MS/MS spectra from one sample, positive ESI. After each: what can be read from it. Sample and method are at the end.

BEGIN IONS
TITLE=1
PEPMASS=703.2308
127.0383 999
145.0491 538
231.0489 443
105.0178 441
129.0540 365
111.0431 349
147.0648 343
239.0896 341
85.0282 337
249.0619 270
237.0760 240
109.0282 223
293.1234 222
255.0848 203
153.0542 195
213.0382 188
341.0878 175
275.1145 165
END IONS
Tentative composition C27H43O21+. Likely class: Organooxygen compounds. Confidence 0.74. Retention time: 5.1 min.
Peaks:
- 341.0878 C15H17O9+
- 293.1234 C12H21O8+
- 255.0848 C12H15O6+
- 239.0896 C12H15O5+
- 237.0760 C12H13O5+
- 231.0489 C9H11O7+
- 213.0382 C9H9O6+
- 153.0542 C8H9O3+
- 147.0648 C6H11O4+
- 145.0491 C6H9O4+
- 129.0540 C6H9O3+
- 127.0383 C6H7O3+
- 111.0431 C6H7O2+
- 109.0282 C6H5O2+
- 105.0178 C3H5O4+
- 85.0282 C4H5O2+

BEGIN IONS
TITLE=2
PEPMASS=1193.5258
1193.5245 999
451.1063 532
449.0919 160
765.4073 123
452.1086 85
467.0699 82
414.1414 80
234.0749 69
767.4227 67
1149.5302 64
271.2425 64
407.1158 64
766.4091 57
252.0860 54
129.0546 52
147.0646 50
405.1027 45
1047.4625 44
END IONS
Ion C53H86NaO28+, likely [M+Na]+ of C53H86O28; structure open. This ion alone may not settle the call. Confidence 0.71. Retention time: 5.1 min.
Peaks:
- 1193.5245 C53H86NaO28+ precursor
- 1149.5302 C52H86NaO26+ loss of CO2
- 405.1027 C16H21O12+
- 271.2425 C20H31+
- 147.0646 C6H11O4+
- 129.0546 C6H9O3+

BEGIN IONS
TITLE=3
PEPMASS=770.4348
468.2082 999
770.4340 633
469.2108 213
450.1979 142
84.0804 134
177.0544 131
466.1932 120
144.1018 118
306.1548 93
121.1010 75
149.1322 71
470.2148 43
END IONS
Low-mass fragments fit 149.1322 C11H17+, 121.1010 C9H13+, 84.0804 C5H10N+. No formula scored well. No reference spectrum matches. Retention time: 5.3 min.

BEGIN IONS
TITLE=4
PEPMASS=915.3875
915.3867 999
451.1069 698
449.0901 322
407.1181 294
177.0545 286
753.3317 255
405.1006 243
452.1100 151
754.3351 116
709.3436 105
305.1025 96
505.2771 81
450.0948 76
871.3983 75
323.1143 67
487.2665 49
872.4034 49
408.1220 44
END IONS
Losses from the precursor: CO2 to 871.3983, C6H10O5 to 753.3317. No formula scored well. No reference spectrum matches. Retention time: 5.1 min.

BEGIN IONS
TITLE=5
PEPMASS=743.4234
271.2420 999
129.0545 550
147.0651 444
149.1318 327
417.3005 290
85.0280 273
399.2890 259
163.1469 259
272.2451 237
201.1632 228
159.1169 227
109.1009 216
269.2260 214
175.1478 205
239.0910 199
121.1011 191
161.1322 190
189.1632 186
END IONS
Ion C38H63O14+, likely [M+H]+ of C38H62O14; structure open. Confidence 0.77. Retention time: 5.0 min.
Peaks:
- 417.3005 C26H41O4+
- 399.2890 C26H39O3+
- 271.2420 C20H31+
- 269.2260 C20H29+
- 239.0910 C12H15O5+
- 201.1632 C15H21+
- 189.1632 C14H21+
- 175.1478 C13H19+
- 163.1469 C12H19+
- 161.1322 C12H17+
- 159.1169 C12H15+
- 149.1318 C11H17+
- 147.0651 C6H11O4+
- 129.0545 C6H9O3+
- 121.1011 C9H13+
- 109.1009 C8H13+
- 85.0280 C4H5O2+

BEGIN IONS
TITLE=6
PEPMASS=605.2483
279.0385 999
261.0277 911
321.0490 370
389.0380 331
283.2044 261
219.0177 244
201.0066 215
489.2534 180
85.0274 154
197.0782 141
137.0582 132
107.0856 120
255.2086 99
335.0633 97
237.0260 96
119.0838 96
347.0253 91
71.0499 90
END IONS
Low-mass fragments fit 107.0856 C8H11+, 71.0499 C4H7O+. No formula scored well. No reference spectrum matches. Retention time: 5.1 min.

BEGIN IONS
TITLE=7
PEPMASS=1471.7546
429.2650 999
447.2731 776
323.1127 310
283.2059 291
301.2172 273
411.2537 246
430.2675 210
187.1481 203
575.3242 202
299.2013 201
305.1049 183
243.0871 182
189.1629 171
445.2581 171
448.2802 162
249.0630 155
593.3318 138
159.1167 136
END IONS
Low-mass fragments fit 159.1167 C12H15+. No formula scored well. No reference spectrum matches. Retention time: 5.3 min.

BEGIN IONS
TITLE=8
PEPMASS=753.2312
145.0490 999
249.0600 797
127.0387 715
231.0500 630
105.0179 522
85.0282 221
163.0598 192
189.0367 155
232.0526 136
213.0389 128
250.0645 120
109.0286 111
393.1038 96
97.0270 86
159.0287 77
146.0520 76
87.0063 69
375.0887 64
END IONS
Ion C27H45O24+, likely [M+H]+ of C27H44O24; structure open. Confidence 0.84. Retention time: 4.9 min.
Peaks:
- 393.1038 C15H21O12+
- 375.0887 C15H19O11+
- 249.0600 C9H13O8+
- 231.0500 C9H11O7+
- 213.0389 C9H9O6+
- 163.0598 C6H11O5+
- 159.0287 C6H7O5+
- 145.0490 C6H9O4+
- 127.0387 C6H7O3+
- 109.0286 C6H5O2+
- 105.0179 C3H5O4+
- 97.0270 C5H5O2+
- 87.0063 C3H3O3+
- 85.0282 C4H5O2+

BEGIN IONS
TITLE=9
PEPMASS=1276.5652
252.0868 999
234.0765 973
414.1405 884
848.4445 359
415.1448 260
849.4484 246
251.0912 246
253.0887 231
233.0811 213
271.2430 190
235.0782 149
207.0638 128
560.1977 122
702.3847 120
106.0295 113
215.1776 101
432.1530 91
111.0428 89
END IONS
Tentative composition C66H82N7O19+. Confidence 0.55. Retention time: 5.2 min.
Peaks:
- 271.2430 C20H31+
- 215.1776 C16H23+
- 207.0638 C11H11O4+
- 111.0428 C6H7O2+
- 106.0295 C6H4NO+

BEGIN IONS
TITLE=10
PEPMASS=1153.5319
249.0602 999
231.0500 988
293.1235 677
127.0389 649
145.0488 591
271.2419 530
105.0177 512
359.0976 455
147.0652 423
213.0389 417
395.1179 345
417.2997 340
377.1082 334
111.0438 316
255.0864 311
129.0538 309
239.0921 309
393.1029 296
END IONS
Tentative composition C53H85O27+. Confidence 0.88. Retention time: 5.0 min.
Peaks:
- 417.2997 C26H41O4+
- 395.1179 C15H23O12+
- 393.1029 C15H21O12+
- 377.1082 C15H21O11+
- 359.0976 C15H19O10+
- 293.1235 C12H21O8+
- 271.2419 C20H31+
- 255.0864 C12H15O6+
- 249.0602 C9H13O8+
- 239.0921 C12H15O5+
- 231.0500 C9H11O7+
- 213.0389 C9H9O6+
- 147.0652 C6H11O4+
- 145.0488 C6H9O4+
- 129.0538 C6H9O3+
- 127.0389 C6H7O3+
- 111.0438 C6H7O2+
- 105.0177 C3H5O4+

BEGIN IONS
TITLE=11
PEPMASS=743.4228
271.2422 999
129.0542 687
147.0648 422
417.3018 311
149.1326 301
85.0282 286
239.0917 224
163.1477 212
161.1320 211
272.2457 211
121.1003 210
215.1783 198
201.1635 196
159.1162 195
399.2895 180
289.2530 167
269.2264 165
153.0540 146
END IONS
Ion C38H63O14+, likely [M+H]+ of C38H62O14; structure open. Likely class: Prenol lipids. Confidence 0.77. Retention time: 5.1 min.
Peaks:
- 417.3018 C26H41O4+
- 399.2895 C26H39O3+
- 289.2530 C20H33O+
- 271.2422 C20H31+
- 269.2264 C20H29+
- 239.0917 C12H15O5+
- 215.1783 C16H23+
- 201.1635 C15H21+
- 163.1477 C12H19+
- 161.1320 C12H17+
- 159.1162 C12H15+
- 153.0540 C8H9O3+
- 149.1326 C11H17+
- 147.0648 C6H11O4+
- 129.0542 C6H9O3+
- 121.1003 C9H13+
- 85.0282 C4H5O2+

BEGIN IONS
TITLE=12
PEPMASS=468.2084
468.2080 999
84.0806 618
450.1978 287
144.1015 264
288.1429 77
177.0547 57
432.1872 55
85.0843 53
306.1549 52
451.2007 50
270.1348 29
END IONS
Tentative composition C19H34NO12+. Confidence 0.60. Retention time: 5.3 min.
Peaks:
- 468.2080 C19H34NO12+ precursor
- 450.1978 C19H32NO11+ loss of H2O
- 432.1872 C19H30NO10+ loss of 2 H2O
- 306.1549 C13H24NO7+ loss of C6H10O5
- 288.1429 C13H22NO6+ loss of C6H12O6
- 270.1348 C13H20NO5+ loss of C6H14O7
- 177.0547 C10H9O3+
- 144.1015 C7H14NO2+
- 84.0806 C5H10N+

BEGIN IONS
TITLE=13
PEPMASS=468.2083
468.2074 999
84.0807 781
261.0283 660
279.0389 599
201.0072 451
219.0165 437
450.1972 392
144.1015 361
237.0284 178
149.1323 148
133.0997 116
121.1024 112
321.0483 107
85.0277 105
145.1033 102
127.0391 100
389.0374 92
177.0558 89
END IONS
Losses from the precursor: H2O to 450.1972, C12H20O10 to 144.1015. Low-mass fragments fit 149.1323 C11H17+, 84.0807 C5H10N+. Possible markers: 84.0807 (lysine or pipecolate immonium). No formula scored well. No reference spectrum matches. Retention time: 5.1 min.

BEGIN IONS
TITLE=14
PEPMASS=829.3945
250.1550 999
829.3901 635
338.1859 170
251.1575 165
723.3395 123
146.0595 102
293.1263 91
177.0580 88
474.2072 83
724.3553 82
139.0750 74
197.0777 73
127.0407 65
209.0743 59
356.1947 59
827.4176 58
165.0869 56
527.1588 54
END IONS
Tentative composition C42H62NaO15+. This ion alone may not settle the call. Confidence 0.56. Retention time: 5.2 min.
Peaks:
- 829.3901 C42H62NaO15+ precursor
- 723.3395 C40H51O12+ loss of C2H11NaO3
- 197.0777 C8H14NaO4+
- 165.0869 C8H14NaO2+
- 139.0750 C8H11O2+

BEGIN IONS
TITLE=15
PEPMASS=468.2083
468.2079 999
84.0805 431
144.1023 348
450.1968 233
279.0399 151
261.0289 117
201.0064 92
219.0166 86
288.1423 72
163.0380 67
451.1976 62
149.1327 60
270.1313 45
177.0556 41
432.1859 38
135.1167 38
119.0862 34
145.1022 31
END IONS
Losses from the precursor: H2O to 450.1968, C6H12O6 to 288.1423, C12H20O10 to 144.1023. Low-mass fragments fit 149.1327 C11H17+, 144.1023 C7H14NO2+, 135.1167 C10H15+, 119.0862 C9H11+, 84.0805 C5H10N+. Possible markers: 84.0805 (lysine or pipecolate immonium). No formula scored well. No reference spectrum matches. Retention time: 5.2 min.

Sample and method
Species named by the depositors: Homo sapiens
Mass spectrometer: maXis
Preparation in this study: Ethanol extraction of food, fecal and plasma samples; C18 reversed-phase UHPLC, positive polarity, Bruker maXis Impact qTOF LC-MS/MS.
Material: chili.pepper
Method: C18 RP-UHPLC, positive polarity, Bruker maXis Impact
Extract: ethanol
Project: CIAO C18-LC-MS/MS Positive Polarity
Accession: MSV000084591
